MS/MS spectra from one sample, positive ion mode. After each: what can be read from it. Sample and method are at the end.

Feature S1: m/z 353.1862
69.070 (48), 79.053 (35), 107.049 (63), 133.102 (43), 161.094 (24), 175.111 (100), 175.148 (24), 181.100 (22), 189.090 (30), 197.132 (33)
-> Low-mass fragments fit 107.049 C7H7O+, 69.070 C5H9+. RT 518 s.

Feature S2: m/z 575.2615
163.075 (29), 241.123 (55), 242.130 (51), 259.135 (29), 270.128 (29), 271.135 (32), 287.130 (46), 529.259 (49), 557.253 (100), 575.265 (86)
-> Tentative composition C34H39O8+. This scan alone may not settle the call. RT 518 s.
Assigned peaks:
163.075 = C10H11O2+
241.123 = C16H17O2+
242.130 = C16H18O2+•
529.259 = C33H37O6+ (CH2O2 lost)
557.253 = C34H37O7+ (H2O lost)
575.265 = precursor

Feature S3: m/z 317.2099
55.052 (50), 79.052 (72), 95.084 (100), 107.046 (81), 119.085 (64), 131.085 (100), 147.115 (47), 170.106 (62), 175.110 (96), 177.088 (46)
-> Ion formula C20H29O3+; adduct and structure open. Some main peaks are unassigned, so the spectrum may be mixed. RT 531 s.

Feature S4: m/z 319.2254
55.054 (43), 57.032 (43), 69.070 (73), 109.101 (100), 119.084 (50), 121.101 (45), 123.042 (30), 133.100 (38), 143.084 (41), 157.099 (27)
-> Ion formula C20H31O3+; adduct and structure open. RT 538 s.

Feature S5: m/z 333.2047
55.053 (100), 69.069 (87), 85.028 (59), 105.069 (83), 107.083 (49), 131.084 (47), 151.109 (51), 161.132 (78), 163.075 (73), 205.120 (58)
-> C20H29O4+; most likely C20H28O4 as [M+H]+. No structure assigned. RT 540 s.

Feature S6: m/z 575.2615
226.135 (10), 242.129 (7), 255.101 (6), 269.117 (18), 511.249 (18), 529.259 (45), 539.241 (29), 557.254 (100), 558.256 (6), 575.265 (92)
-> C34H39O8+; most likely C34H38O8 as [M+H]+. No structure assigned. RT 545 s.
Assigned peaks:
226.135 = C16H18O+•
255.101 = C16H15O3+
269.117 = C17H17O3+
511.249 = C33H35O5+ (CH2O2 + H2O lost)
529.259 = C33H37O6+ (CH2O2 lost)
539.241 = C34H35O6+ (2 H2O lost)
557.254 = C34H37O7+ (H2O lost)
575.265 = precursor

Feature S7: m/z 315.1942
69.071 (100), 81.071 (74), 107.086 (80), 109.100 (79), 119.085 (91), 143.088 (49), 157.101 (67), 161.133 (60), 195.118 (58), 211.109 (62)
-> Ion formula C20H27O3+; adduct and structure open. RT 545 s.

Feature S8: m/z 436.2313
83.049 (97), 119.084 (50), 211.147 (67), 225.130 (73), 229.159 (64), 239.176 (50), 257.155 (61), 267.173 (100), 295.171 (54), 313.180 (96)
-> Tentative composition C23H34NO7+. RT 546 s.
Assigned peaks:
83.049 = C5H7O+
229.159 = C16H21O+
257.155 = C17H21O2+ (C6H13NO5 lost)
267.173 = C19H23O+ (C4H11NO6 lost)
313.180 = C20H25O3+ (C3H9NO4 lost)

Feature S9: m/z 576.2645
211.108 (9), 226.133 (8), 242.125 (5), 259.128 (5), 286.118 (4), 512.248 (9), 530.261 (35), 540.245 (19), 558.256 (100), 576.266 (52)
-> Tentative composition C34H39O8+. The selected precursor is its M+1 isotope peak. RT 550 s.

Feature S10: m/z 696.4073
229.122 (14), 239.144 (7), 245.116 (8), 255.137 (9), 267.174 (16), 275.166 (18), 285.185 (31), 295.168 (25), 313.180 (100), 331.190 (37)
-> Tentative composition C40H58NO9+. This scan alone may not settle the call. RT 564 s.
Assigned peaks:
229.122 = C15H17O2+
239.144 = C17H19O+
245.116 = C15H17O3+
255.137 = C17H19O2+
267.174 = C19H23O+
275.166 = C17H23O3+
285.185 = C19H25O2+
295.168 = C20H23O2+
313.180 = C20H25O3+
331.190 = C20H27O4+

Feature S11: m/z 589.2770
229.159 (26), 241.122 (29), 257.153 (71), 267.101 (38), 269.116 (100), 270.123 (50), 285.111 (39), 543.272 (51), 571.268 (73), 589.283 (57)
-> Precursor loses H2O to 571.268. Formula candidates: C28H46O11P+ 0.31. RT 567 s.

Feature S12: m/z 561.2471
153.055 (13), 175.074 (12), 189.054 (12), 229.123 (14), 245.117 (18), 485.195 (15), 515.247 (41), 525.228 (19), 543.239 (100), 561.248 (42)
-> Precursor loses H2O to 543.239, 2 H2O to 525.228. Low-mass fragments fit 153.055 C8H9O3+. RT 573 s.

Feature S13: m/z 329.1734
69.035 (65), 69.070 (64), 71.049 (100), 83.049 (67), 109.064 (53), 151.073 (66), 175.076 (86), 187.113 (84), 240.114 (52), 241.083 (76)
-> Ion formula C20H25O4+; adduct and structure open. RT 574 s.

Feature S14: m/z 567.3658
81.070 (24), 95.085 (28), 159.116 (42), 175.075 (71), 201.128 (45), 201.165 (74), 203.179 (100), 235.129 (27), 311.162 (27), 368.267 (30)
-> Tentative composition C35H51O6+. RT 579 s.
Assigned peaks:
81.070 = C6H9+
95.085 = C7H11+
159.116 = C12H15+
175.075 = C11H11O2+
201.128 = C14H17O+
201.165 = C15H21+
203.179 = C15H23+

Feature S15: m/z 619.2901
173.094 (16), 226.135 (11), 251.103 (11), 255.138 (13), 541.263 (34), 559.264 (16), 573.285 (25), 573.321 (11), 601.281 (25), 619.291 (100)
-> Precursor loses H2O to 601.281. RT 582 s.

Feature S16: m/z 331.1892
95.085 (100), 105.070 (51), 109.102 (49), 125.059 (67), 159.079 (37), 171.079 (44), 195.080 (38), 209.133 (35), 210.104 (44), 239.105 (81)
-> C20H27O4+; most likely C20H26O4 as [M+H]+. No structure assigned. RT 583 s.

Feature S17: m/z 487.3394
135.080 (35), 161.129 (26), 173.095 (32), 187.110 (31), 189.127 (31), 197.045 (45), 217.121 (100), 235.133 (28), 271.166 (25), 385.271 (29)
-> Ion formula C30H47O5+; adduct and structure open. This scan alone may not settle the call. RT 584 s.

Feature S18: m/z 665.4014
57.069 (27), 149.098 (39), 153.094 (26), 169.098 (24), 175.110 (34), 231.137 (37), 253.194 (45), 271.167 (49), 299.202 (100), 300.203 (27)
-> Low-mass fragments fit 169.098 C8H13N2O2+. RT 588 s.

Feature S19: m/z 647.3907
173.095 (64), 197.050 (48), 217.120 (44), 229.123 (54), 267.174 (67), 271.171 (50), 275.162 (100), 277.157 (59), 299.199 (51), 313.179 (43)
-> Unassigned. RT 602 s.

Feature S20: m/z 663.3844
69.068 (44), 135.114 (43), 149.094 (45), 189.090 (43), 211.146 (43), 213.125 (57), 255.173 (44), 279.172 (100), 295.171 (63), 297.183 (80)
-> Tentative composition C40H55O8+. Another ion of the same compound would help confirm this. RT 606 s.

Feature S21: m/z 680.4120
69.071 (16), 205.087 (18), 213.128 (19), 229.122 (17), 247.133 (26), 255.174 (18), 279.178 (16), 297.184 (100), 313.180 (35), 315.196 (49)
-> C40H58NO8+; most likely C40H54O8 as [M+NH4]+. No structure assigned. RT 607 s.
Assigned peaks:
205.087 = C12H13O3+
213.128 = C15H17O+
229.122 = C15H17O2+
247.133 = C15H19O3+
255.174 = C18H23O+
297.184 = C20H25O2+
313.180 = C20H25O3+
315.196 = C20H27O3+

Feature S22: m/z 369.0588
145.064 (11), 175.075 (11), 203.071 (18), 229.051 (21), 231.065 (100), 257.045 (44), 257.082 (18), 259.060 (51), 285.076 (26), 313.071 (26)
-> Ion formula C19H13O8+; adduct and structure open. RT 609 s.

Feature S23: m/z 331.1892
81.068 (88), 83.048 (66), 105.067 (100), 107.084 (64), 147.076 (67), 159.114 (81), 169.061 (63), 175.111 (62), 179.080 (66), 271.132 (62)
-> Tentative composition C20H27O4+. Some main peaks are unassigned, so the spectrum may be mixed. RT 628 s.

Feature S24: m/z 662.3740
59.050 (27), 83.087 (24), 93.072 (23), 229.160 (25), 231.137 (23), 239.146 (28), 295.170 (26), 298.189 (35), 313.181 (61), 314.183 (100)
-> Tentative composition C40H53O8+. The selected precursor is its M+1 isotope peak. RT 630 s.

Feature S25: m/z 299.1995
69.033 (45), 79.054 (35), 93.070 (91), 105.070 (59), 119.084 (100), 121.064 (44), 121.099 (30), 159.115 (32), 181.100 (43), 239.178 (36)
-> Ion formula C20H27O2+; adduct and structure open. RT 631 s.

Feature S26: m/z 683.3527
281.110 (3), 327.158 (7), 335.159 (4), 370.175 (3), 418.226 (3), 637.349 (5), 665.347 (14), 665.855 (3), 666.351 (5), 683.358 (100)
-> Tentative composition C40H52NaO8+. RT 632 s.
Assigned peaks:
370.175 = C20H27NaO5+•
418.226 = C29H31NaO+•
637.349 = C39H50NaO6+ (CH2O2 lost)
665.347 = C40H50NaO7+ (H2O lost)
683.358 = precursor

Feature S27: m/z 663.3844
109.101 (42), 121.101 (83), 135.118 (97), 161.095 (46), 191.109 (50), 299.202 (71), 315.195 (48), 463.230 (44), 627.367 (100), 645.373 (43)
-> Precursor loses 2 H2O to 627.367. Low-mass fragments fit 121.101 C9H13+, 109.101 C8H13+. RT 633 s.

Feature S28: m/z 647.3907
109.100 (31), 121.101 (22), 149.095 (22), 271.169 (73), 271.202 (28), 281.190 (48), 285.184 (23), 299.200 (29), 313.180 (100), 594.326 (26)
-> Low-mass fragments fit 121.101 C9H13+. RT 637 s.

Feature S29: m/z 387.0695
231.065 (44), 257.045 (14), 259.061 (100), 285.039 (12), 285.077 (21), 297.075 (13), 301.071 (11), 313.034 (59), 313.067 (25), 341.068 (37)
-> Likely Stictic acid, COc1cc(C)c2c(c1C=O)Oc1c(c(C)c(O)c3c1C(O)OC3=O)OC2=O or a close isomer (C19H14O9, [M+H]+). Likely class: Organooxygen compounds. RT 641 s.
Possible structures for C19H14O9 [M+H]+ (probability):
0.46 Stictic acid, COc1cc(C)c2c(c1C=O)Oc1c(c(C)c(O)c3c1C(O)OC3=O)OC2=O
0.54 not listed
Assigned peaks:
231.065 = C13H11O4+ (C6H4O5 lost)
257.045 = C14H9O5+ (C5H6O4 lost)
259.061 = C14H11O5+ (C5H4O4 lost)
285.039 = C15H9O6+ (C4H6O3 lost)
285.077 = C16H13O5+ (C3H2O4 lost)
297.075 = C17H13O5+ (C2H2O4 lost)
301.071 = C16H13O6+ (C3H2O3 lost)
313.034 = C16H9O7+ (C3H6O2 lost)

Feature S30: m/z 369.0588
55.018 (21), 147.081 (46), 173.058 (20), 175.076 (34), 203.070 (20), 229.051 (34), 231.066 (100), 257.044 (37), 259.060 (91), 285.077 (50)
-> Ion formula C19H13O8+; adduct and structure open. RT 641 s.

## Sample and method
Species: Sandwithia guyanensis
MS platform: 6520 Quadrupole Time-of-Flight LC/MS
Preparation in this study: Bark extract fractionated chromatographically; fractions analysed by LC-MS/MS in positive mode on an Agilent 6520 QTOF.
Study design: Untargeted LC-MS/MS profiling of a Sandwithia guyanensis bark extract and its chromatographic fractions. The runs are fractions of one extract, so no group comparison is designed.
This injection: material: bark; fraction: F13
Dataset: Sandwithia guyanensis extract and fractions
Tags: Sandwithia, Euphorbiaceae
